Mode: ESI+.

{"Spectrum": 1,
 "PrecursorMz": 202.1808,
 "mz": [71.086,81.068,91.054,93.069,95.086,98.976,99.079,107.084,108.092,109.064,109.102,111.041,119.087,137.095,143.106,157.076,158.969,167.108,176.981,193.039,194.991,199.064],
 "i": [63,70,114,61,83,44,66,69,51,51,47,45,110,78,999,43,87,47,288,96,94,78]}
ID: Ion formula probably C11H24NO2+. tR 3.1 min.
Fragment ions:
- m/z 71.086 C5H11+ (loss of C6H13NO2)
- m/z 81.068 C6H9+ (loss of C5H15NO2)
- m/z 91.054 C7H7+ (loss of C4H17NO2)
- m/z 93.069 C7H9+ (loss of C4H15NO2)
- m/z 95.086 C7H11+ (loss of C4H13NO2)
- m/z 99.079 C6H11O+ (loss of C5H13NO)
- m/z 107.084 C8H11+ (loss of C3H13NO2)
- m/z 109.064 C7H9O+ (loss of C4H15NO)
- m/z 109.102 C8H13+ (loss of C3H11NO2)
- m/z 143.106 C8H15O2+ (loss of C3H9N)

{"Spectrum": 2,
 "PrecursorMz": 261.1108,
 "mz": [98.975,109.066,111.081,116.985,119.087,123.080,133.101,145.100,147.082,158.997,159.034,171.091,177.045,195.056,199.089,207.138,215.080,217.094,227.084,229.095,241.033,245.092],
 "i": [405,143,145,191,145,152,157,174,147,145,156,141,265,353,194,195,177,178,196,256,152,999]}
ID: Ion formula probably C15H17O4+. This scan alone may not settle the call. Some main peaks are unassigned, so the spectrum may be mixed. tR 2.9 min.

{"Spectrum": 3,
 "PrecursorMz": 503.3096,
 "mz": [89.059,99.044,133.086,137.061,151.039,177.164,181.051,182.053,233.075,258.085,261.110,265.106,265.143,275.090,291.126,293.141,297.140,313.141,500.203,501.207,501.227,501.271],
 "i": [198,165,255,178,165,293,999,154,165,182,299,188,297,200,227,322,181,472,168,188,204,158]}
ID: Ion formula C22H47O12+; adduct and structure open. This scan alone may not settle the call. tR 3.2 min.

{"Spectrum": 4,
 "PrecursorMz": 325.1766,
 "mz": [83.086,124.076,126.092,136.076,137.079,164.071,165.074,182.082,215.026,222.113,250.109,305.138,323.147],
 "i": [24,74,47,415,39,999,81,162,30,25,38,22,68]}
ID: Ion formula probably C16H25N2O5+. This spectrum alone may not be enough to confirm it. tR 3.2 min.
Fragment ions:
- m/z 124.076 C7H10NO+
- m/z 126.092 C7H12NO+ (loss of C9H13NO4)
- m/z 136.076 C8H10NO+ (loss of C8H15NO4)
- m/z 164.071 C9H10NO2+ (loss of C7H15NO3)
- m/z 182.082 C9H12NO3+ (loss of C7H13NO2)

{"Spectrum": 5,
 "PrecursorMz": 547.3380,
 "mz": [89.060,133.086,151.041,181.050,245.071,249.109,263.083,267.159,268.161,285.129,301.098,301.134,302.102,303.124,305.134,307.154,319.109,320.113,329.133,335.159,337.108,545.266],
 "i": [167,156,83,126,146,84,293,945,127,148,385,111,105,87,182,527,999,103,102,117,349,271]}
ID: Fragments with one fitting formula: 89.060 C4H9O2+. Possible markers: 89.060 (polyethylene glycol unit). Formula: undetermined. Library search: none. tR 3.3 min.

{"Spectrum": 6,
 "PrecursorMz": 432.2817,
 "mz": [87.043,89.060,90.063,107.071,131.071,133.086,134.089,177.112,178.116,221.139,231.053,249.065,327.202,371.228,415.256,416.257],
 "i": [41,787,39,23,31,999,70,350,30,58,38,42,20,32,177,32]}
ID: Likely Nonaethylene glycol, OCCOCCOCCOCCOCCOCCOCCOCCOCCO (C18H38O10, [M+NH4]+). tR 3.0 min.
Fragment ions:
- m/z 87.043 C4H7O2+
- m/z 89.060 C4H9O2+ (piece *CCOCCO)
- m/z 133.086 C6H13O3+ (piece *CCOCCOCCO)
- m/z 177.112 C8H17O4+ (piece *CCOCCOCCOCCO)
- m/z 221.139 C10H21O5+ (piece *CCOCCOCCOCCOCCO)
- m/z 415.256 C18H39O10+ (loss of NH3)
Candidates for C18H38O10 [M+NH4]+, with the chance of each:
- 87% Nonaethylene glycol, OCCOCCOCCOCCOCCOCCOCCOCCOCCO
- 13% not listed

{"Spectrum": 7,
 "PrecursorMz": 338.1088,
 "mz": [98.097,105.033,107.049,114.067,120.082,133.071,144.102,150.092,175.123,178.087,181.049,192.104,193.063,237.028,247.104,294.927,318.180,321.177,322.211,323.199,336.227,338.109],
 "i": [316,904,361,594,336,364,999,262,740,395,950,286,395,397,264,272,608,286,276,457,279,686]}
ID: Fragments with one fitting formula: 150.092 C9H12NO+, 120.082 C8H10N+, 98.097 C6H12N+. Possible markers: 120.082 (phenylalanine immonium). Formula: undetermined. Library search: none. tR 2.9 min.

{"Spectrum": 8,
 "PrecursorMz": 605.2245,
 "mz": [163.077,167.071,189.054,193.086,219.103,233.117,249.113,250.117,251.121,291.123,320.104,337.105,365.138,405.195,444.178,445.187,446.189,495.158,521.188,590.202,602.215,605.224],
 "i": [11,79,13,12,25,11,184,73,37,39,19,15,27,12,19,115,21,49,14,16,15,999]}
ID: [M+Na]+ of C28H38O13; a weak lead is Lyoniresinol 9'-glucoside, COc1cc(C2c3c(cc(OC)c(O)c3OC)CC(CO)C2COC2OC(CO)C(O)C(O)C2O)cc(OC)c1O or something close to it. This scan alone may not settle the call. tR 3.1 min.
Fragment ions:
- m/z 167.071 C9H11O3+
- m/z 189.054 C11H9O3+
- m/z 193.086 C11H13O3+
- m/z 219.103 C13H15O3+
- m/z 233.117 C14H17O3+
- m/z 249.113 C14H17O4+
- m/z 291.123 C16H19O5+
- m/z 337.105 C18H18NaO5+
- m/z 445.187 C24H29O8+ (loss of C4H9NaO5)
- m/z 605.224 C28H38NaO13+ precursor
Candidates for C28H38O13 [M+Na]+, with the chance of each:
- 57% Lyoniresinol 9'-glucoside, COc1cc(C2c3c(cc(OC)c(O)c3OC)CC(CO)C2COC2OC(CO)C(O)C(O)C2O)cc(OC)c1O
- 43% not listed

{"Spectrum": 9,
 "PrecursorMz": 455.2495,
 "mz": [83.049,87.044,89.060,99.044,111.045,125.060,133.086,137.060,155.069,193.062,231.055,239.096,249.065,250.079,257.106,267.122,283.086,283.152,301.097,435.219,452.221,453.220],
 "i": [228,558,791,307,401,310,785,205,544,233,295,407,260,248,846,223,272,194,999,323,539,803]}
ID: Ion formula probably C20H39O11+. tR 2.9 min.

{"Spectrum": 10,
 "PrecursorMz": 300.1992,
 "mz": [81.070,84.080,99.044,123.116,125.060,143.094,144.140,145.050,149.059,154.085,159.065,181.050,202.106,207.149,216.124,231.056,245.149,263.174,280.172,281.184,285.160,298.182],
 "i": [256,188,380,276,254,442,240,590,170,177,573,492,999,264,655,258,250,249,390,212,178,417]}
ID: Fragments with one fitting formula: 125.060 C7H9O2+, 84.080 C5H10N+, 81.070 C6H9+. Possible markers: 84.080 (lysine or pipecolate immonium). Formula: undetermined. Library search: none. tR 2.9 min.

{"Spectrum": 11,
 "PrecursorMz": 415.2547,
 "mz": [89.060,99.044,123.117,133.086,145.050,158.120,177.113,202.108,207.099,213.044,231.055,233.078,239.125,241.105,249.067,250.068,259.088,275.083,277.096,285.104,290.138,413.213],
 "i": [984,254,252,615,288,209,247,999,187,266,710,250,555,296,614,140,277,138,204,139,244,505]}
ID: Ion formula C18H39O10+; adduct and structure open. This scan alone may not settle the call. Some main peaks are unassigned, so the spectrum may be mixed. tR 3.0 min.

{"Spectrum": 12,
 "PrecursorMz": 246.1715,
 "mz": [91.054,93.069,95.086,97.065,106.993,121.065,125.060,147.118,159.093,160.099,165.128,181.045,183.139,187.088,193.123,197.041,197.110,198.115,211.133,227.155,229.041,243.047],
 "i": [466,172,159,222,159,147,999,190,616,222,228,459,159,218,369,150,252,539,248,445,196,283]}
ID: Likely formula C12H20O4 ([M+NH4]+, ion C12H24NO4+). This scan alone may not settle the call. tR 3.2 min.
Fragment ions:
- m/z 91.054 C7H7+ (loss of C5H17NO4)
- m/z 93.069 C7H9+ (loss of C5H15NO4)
- m/z 95.086 C7H11+ (loss of C5H13NO4)
- m/z 97.065 C6H9O+ (loss of C6H15NO3)
- m/z 121.065 C8H9O+ (loss of C4H15NO3)
- m/z 125.060 C7H9O2+ (loss of C5H15NO2)
- m/z 147.118 C11H15+ (loss of CH9NO4)
- m/z 165.128 C11H17O+ (loss of CH7NO3)
- m/z 183.139 C11H19O2+ (loss of CH5NO2)
- m/z 193.123 C12H17O2+ (loss of 2 H2O + NH3)
- m/z 211.133 C12H19O3+ (loss of H2O + NH3)

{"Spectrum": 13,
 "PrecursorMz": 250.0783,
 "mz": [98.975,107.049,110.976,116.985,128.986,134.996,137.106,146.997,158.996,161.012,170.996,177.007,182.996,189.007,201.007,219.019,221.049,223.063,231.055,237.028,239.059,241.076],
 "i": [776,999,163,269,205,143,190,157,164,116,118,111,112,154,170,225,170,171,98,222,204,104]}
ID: Formula: undetermined. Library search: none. tR 2.9 min.

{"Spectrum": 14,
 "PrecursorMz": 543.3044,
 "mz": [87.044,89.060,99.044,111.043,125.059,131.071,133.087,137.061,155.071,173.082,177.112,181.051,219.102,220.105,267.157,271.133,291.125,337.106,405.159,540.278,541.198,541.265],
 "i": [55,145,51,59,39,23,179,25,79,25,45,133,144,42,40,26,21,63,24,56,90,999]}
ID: Ion formula probably C24H47O13+. Some main peaks are unassigned, so the spectrum may be mixed. tR 3.2 min.

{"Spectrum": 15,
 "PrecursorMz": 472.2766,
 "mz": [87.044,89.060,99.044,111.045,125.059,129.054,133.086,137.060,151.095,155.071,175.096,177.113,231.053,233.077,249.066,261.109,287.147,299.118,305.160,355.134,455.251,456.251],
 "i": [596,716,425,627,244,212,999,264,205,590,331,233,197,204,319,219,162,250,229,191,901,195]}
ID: Likely formula C20H38O11 ([M+NH4]+, ion C20H42NO11+). tR 3.0 min.
Fragment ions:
- m/z 87.044 C4H7O2+
- m/z 89.060 C4H9O2+
- m/z 99.044 C5H7O2+
- m/z 111.045 C6H7O2+
- m/z 125.059 C7H9O2+
- m/z 129.054 C6H9O3+
- m/z 133.086 C6H13O3+
- m/z 137.060 C8H9O2+
- m/z 151.095 C6H15O4+
- m/z 155.071 C8H11O3+
- m/z 175.096 C8H15O4+
- m/z 177.113 C8H17O4+
- m/z 455.251 C20H39O11+ (loss of NH3)
Candidates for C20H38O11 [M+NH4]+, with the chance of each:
- 6% OCCOCCOCCOCCOC=COC=COCCOCCOCCOCCO (in silico)
- 4% OCCOCCOCCOCCOC1COC2C(OCCOCCOCCO)COC12 (in silico)
- 90% not listed

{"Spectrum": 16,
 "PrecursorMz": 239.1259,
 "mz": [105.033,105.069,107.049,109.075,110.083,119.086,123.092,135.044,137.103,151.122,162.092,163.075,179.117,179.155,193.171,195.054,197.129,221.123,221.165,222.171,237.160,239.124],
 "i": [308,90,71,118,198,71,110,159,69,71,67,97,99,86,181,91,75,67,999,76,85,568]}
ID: Mass differences fit C5H7NO3 to 110.083. Fragments with one fitting formula: 123.092 C7H11N2+, 105.069 C8H9+. Formula: undetermined. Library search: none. tR 2.9 min.

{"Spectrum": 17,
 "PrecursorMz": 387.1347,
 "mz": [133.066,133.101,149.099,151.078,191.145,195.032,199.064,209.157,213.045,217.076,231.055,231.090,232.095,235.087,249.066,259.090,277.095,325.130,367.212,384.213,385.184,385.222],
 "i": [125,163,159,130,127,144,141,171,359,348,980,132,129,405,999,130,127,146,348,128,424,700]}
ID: Fragments with one fitting formula: 133.101 C10H13+. Formula: undetermined. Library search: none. tR 3.0 min.

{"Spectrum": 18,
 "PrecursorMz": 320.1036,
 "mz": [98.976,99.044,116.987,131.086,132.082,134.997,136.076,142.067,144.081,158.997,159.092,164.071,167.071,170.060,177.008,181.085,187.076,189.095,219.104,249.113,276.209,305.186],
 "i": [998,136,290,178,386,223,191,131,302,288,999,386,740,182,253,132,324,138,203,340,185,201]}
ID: Fragments with one fitting formula: 144.081 C10H10N+, 131.086 C10H11+. Formula: undetermined. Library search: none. tR 3.1 min.

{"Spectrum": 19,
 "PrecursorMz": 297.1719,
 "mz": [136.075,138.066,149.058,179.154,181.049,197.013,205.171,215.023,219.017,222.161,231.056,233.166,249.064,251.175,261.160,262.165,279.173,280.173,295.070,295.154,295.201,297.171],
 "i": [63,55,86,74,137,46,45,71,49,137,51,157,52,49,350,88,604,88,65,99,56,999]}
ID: Ion formula probably C16H25O5+. This spectrum alone may not be enough to confirm it. tR 2.9 min.

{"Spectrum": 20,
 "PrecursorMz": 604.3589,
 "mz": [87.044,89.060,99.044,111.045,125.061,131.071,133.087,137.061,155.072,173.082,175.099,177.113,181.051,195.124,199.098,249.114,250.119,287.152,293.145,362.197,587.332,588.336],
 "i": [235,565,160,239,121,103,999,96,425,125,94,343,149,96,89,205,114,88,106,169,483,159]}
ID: Ion formula probably C26H54NO14+. This scan alone may not settle the call. tR 3.3 min.
Fragment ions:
- m/z 87.044 C4H7O2+
- m/z 89.060 C4H9O2+
- m/z 99.044 C5H7O2+
- m/z 111.045 C6H7O2+
- m/z 125.061 C7H9O2+
- m/z 131.071 C6H11O3+
- m/z 133.087 C6H13O3+
- m/z 173.082 C8H13O4+
- m/z 177.113 C8H17O4+
- m/z 181.051 C9H9O4+

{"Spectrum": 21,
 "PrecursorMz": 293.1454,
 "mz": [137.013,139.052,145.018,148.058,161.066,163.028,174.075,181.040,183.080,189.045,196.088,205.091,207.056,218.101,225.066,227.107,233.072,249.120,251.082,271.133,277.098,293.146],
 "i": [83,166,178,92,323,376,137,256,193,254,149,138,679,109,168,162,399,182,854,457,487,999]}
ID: Probably not a sample metabolite as such: calcium adduct ion, CaC15H25O3+. tR 3.3 min.

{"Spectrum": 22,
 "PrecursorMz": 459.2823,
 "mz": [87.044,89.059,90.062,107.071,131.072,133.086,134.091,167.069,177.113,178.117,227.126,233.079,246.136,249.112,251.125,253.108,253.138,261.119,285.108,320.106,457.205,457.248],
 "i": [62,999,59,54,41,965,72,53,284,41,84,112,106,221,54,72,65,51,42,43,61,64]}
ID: Likely decaethylene glycol, OCCOCCOCCOCCOCCOCCOCCOCCOCCOCCO (C20H42O11, [M+H]+). tR 3.1 min.
Fragment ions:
- m/z 87.044 C4H7O2+
- m/z 89.059 C4H9O2+ (piece *CCOCCO)
- m/z 107.071 C4H11O3+ (piece *OCCOCCO)
- m/z 133.086 C6H13O3+ (piece *CCOCCOCCO)
- m/z 167.069 C9H11O3+
- m/z 177.113 C8H17O4+ (piece *CCOCCOCCOCCO)
- m/z 227.126 C12H19O4+
- m/z 233.079 C13H13O4+
- m/z 249.112 C14H17O4+
Candidates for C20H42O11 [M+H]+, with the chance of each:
- 83% decaethylene glycol, OCCOCCOCCOCCOCCOCCOCCOCCOCCOCCO
- 17% not listed

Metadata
Organism or sample type: Homo sapiens
Acquired on: impact
Study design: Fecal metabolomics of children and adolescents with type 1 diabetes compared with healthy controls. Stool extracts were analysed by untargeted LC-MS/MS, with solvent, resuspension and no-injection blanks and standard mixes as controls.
Extract: methanol-water (1:1)
Method: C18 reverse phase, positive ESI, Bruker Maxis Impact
Material: feces
Clinical group: healthy
Project: SEED Grants - - Fecal
MassIVE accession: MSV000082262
